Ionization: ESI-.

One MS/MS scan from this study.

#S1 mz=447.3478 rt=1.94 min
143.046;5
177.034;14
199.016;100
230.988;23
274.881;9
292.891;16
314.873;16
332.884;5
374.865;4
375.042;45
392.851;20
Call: Ion formula probably C28H47O4-. Much of the strong signal is not assigned to this ion.
